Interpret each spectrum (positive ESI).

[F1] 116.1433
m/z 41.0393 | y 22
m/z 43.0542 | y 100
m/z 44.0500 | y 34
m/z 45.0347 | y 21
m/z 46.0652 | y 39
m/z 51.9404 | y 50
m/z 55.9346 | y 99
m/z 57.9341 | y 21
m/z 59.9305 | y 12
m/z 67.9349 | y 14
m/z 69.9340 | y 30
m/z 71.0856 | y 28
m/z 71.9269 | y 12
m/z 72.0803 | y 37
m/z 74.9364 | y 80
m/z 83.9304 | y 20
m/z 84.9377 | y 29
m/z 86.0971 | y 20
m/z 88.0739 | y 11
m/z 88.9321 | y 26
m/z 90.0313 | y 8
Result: C7H18N+; most likely C7H17N as [M+H]+. No structure assigned. Some main peaks are unassigned, so the spectrum may be mixed.

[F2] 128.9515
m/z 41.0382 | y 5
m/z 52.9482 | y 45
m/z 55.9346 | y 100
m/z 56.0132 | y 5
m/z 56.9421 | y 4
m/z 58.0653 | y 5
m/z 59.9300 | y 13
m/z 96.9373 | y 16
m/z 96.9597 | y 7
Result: Likely inorganic or metal-containing ion. Confidence 0.80.

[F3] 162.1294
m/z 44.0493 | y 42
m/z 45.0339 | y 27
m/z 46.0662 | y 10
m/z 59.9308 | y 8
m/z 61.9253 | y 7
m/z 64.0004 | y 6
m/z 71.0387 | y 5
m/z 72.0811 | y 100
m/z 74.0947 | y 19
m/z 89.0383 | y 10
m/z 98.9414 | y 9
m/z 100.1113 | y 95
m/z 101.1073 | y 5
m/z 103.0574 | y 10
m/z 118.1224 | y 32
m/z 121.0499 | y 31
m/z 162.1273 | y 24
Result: By mass alone: 100.1113 C6H14N+, 89.0383 C7H5+, 72.0811 C4H10N+, 44.0493 C2H6N+.

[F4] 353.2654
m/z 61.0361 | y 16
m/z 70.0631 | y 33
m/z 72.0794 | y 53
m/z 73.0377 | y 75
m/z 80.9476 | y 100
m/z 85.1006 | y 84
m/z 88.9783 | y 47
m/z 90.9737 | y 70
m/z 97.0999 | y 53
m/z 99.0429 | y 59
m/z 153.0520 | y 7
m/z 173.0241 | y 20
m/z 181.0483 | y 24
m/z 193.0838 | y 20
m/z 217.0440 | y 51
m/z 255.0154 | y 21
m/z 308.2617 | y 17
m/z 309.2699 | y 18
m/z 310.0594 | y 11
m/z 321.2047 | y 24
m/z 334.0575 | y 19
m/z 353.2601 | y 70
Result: By mass alone: 97.0999 C7H13+, 85.1006 C6H13+.

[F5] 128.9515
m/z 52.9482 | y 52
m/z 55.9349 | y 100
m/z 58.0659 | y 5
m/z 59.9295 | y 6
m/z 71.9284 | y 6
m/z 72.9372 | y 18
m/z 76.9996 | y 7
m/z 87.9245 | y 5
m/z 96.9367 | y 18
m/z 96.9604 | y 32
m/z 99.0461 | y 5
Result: Likely inorganic or metal-containing ion. Confidence 0.80.

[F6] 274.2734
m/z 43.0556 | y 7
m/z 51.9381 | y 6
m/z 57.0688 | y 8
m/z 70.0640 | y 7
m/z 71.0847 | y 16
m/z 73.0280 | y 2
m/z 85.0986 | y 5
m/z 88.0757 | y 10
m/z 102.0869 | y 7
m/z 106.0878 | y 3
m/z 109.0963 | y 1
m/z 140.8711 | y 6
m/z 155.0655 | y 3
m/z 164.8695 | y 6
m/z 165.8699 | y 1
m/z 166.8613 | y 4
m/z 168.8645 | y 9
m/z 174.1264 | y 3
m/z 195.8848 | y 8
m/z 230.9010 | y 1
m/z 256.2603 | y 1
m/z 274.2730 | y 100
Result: Ion formula C16H36NO2+; adduct and structure open.

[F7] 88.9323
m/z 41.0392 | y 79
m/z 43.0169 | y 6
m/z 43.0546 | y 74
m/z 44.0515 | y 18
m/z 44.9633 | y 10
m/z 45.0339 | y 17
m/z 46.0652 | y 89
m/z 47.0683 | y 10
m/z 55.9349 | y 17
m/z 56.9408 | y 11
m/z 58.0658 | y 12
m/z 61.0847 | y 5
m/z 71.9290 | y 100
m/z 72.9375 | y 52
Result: Likely iron adduct ion: FeHO2+. Confidence 0.97.

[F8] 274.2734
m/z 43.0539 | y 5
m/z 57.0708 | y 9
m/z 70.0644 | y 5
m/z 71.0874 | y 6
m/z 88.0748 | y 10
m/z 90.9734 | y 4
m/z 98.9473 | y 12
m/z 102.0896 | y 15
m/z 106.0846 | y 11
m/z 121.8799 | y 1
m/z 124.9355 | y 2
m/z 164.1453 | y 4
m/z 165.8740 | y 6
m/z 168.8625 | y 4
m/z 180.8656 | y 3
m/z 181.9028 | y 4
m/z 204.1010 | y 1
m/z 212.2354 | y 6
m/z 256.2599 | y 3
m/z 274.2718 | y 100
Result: C16H36NO2+; most likely C16H35NO2 as [M+H]+. No structure assigned.

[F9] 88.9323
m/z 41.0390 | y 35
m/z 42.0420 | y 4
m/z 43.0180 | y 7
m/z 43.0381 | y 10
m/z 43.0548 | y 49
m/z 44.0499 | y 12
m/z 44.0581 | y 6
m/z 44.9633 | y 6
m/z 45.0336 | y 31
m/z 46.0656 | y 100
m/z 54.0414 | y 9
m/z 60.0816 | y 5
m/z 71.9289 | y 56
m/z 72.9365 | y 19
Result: Likely iron adduct ion: FeHO2+. Confidence 0.97.

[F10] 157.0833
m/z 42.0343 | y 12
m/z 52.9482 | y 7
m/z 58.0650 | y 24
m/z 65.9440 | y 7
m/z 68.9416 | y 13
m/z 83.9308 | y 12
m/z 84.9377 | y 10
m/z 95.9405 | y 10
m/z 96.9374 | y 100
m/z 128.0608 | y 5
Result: No annotation.

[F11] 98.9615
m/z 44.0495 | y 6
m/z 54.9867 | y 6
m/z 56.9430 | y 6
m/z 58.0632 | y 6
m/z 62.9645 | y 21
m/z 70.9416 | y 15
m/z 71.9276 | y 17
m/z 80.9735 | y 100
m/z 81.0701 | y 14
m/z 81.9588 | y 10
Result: Likely inorganic or metal-containing ion. Confidence 0.80.

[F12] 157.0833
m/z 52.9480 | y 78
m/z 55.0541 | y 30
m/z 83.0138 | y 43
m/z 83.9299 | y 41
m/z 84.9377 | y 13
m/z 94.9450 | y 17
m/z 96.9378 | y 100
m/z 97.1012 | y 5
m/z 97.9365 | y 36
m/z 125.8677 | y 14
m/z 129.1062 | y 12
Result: Likely inorganic or metal-containing ion. Confidence 0.80.

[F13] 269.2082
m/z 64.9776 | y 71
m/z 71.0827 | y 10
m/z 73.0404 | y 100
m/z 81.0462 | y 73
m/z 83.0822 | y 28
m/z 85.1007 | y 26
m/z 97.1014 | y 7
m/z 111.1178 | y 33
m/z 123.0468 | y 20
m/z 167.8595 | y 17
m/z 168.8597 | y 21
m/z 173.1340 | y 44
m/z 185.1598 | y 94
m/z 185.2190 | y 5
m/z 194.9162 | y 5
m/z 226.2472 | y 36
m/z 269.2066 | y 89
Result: By mass alone: 85.1007 C6H13+.

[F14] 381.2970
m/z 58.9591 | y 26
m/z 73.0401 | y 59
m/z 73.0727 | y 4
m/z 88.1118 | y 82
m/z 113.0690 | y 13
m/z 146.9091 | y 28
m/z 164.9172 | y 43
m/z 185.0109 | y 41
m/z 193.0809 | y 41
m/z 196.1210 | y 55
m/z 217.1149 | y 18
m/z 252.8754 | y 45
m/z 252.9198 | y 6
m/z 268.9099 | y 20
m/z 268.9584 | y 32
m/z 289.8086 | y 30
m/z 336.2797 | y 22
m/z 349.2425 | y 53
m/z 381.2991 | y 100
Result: By mass alone: 88.1118 C5H14N+, 73.0401 C2H5N2O+.

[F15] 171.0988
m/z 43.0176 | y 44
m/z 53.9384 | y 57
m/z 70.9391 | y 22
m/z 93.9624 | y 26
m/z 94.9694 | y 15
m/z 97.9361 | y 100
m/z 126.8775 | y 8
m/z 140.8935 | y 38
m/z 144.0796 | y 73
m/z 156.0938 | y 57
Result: Not annotated.

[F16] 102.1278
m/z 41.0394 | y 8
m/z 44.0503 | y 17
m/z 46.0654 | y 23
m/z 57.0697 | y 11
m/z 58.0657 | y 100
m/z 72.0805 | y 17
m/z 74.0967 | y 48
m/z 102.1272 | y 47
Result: Likely Triethylamine, CCN(CC)CC (C6H15N, [M+H]+). Confidence 0.80.
Peak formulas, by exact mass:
  102.1272 C6H16N+ precursor
  74.0967 C4H12N+ loss of C2H4
  72.0805 C4H10N+ loss of C2H6
  58.0657 C3H8N+ loss of C3H8
  57.0697 C4H9+ loss of C2H7N
  46.0654 C2H8N+ loss of C4H8
  44.0503 C2H6N+ loss of C4H10
  41.0394 C3H5+ loss of C3H11N
Structure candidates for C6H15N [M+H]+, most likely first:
  Triethylamine, CCN(CC)CC: 80%
  not listed: 20%

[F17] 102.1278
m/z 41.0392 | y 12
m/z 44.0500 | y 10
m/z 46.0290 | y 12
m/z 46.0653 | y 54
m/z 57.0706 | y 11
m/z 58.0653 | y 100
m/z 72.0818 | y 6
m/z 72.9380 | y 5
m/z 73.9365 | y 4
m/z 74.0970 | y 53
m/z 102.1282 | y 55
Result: Likely Triethylamine, CCN(CC)CC (C6H15N, [M+H]+). Confidence 0.80.
Peak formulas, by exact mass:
  102.1282 C6H16N+ precursor
  74.0970 C4H12N+ loss of C2H4
  58.0653 C3H8N+ loss of C3H8
  57.0706 C4H9+ loss of C2H7N
  46.0653 C2H8N+ loss of C4H8
  44.0500 C2H6N+ loss of C4H10
  41.0392 C3H5+ loss of C3H11N
Structure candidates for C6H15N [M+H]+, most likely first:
  Triethylamine, CCN(CC)CC: 80%
  not listed: 20%

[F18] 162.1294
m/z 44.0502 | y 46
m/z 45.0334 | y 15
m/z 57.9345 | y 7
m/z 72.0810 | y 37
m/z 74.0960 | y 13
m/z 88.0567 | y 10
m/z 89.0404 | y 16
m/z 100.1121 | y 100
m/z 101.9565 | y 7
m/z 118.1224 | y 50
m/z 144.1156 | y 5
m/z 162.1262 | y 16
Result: By mass alone: 100.1121 C6H14N+, 74.0960 C4H12N+, 72.0810 C4H10N+, 44.0502 C2H6N+.

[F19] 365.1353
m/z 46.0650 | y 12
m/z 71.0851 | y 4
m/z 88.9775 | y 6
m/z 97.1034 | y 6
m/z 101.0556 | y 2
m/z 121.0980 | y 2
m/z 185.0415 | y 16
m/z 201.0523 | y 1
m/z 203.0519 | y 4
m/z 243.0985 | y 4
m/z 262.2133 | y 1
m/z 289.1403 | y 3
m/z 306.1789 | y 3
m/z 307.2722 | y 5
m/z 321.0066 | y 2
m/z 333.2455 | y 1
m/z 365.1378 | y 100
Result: By mass alone: 71.0851 C5H11+, 46.0650 C2H8N+.

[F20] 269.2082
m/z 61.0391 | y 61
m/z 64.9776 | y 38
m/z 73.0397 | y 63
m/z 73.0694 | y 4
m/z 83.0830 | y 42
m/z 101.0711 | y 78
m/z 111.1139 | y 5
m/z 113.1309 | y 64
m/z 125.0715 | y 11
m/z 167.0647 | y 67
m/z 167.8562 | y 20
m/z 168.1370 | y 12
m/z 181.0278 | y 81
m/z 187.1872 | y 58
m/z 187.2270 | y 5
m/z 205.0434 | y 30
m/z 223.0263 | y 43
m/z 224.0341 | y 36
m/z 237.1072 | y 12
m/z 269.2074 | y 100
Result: Unassigned.

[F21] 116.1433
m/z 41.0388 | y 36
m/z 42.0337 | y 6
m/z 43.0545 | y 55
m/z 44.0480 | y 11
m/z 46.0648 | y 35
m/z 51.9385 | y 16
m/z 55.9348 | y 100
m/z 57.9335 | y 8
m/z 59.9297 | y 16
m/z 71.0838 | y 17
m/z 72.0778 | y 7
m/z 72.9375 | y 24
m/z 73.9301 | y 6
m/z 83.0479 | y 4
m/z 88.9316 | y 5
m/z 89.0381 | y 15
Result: C7H18N+; most likely C7H17N as [M+H]+. No structure assigned. Some main peaks are unassigned, so the spectrum may be mixed.

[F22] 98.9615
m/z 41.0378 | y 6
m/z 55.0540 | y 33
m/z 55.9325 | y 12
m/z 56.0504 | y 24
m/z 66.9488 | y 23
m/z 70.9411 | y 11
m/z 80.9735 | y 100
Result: Likely inorganic or metal-containing ion. Confidence 0.80.

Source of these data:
Sample origin: Homo sapiens
MS platform: 6545 Q-TOF LC/MS
Study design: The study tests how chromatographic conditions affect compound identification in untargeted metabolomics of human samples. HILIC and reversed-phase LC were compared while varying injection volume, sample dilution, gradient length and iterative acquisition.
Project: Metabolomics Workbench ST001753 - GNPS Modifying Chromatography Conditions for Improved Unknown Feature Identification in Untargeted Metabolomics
Keywords: GNPS
